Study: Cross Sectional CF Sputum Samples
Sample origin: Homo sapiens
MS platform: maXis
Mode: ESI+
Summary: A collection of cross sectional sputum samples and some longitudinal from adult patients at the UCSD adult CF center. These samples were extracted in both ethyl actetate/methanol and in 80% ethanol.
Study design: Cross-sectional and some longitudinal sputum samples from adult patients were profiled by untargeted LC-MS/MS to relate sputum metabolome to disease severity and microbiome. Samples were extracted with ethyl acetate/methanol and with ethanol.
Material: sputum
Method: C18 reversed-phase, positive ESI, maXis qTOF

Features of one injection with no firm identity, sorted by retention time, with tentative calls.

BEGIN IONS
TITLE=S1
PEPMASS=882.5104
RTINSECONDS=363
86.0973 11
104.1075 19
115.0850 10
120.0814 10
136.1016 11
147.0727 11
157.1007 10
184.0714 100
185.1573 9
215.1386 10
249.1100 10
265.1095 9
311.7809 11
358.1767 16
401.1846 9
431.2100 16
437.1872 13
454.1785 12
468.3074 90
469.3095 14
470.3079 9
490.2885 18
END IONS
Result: Best ion formula, uncertain: C46H77NO13P+.

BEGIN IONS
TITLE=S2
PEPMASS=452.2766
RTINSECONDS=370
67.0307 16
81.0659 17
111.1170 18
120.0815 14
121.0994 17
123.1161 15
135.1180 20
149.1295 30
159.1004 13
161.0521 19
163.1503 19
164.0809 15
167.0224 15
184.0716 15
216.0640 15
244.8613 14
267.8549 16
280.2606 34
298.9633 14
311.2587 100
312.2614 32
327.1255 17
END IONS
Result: Best ion formula, uncertain: C21H43NO7P+.

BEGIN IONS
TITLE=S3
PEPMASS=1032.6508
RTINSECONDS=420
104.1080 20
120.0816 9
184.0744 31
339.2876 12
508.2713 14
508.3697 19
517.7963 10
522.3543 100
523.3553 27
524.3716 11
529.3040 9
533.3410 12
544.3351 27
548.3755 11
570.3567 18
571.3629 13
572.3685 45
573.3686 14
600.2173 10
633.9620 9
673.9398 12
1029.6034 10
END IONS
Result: By mass alone: 120.0816 C8H10N+, 104.1080 C5H14NO+. Commonly read as 104.1080 (choline), though other structures fit.

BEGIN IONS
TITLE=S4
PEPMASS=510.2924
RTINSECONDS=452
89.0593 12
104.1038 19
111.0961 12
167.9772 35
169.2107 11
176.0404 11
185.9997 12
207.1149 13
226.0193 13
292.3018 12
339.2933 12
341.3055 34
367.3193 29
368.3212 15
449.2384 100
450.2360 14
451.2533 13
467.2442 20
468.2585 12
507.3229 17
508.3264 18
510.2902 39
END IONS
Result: By mass alone: 89.0593 C4H9O2+.

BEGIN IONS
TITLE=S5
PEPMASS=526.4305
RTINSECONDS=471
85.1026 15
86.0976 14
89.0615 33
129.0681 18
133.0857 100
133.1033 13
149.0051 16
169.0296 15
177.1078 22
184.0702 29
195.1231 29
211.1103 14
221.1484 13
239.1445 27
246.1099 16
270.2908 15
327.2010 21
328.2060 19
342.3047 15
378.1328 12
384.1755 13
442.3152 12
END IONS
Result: Best ion formula, uncertain: C27H60NO8+. This spectrum alone may not be enough to confirm it.

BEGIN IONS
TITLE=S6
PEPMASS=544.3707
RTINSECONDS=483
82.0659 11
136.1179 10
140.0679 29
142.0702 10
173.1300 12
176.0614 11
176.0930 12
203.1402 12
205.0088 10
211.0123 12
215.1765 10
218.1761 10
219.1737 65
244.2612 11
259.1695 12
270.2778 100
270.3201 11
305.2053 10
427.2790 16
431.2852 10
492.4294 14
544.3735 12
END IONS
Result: By mass alone: 82.0659 C5H8N+.

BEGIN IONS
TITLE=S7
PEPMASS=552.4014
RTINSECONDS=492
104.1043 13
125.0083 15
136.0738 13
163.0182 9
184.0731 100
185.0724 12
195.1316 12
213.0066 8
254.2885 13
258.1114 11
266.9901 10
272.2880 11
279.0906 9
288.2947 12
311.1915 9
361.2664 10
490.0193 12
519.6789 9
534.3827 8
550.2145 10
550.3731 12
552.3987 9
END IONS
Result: Tentatively the lipid LPC 20:0 or its isomer PC O-20:0 (C28H58NO7P, [M+H]+).

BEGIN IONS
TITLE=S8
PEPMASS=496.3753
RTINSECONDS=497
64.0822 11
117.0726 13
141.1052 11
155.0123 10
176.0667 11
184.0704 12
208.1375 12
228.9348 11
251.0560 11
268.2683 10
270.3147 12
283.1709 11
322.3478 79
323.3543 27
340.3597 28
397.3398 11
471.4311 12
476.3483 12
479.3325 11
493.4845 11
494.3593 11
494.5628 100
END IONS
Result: Best ion formula, uncertain: C25H55NO6P+. This spectrum alone may not be enough to confirm it.
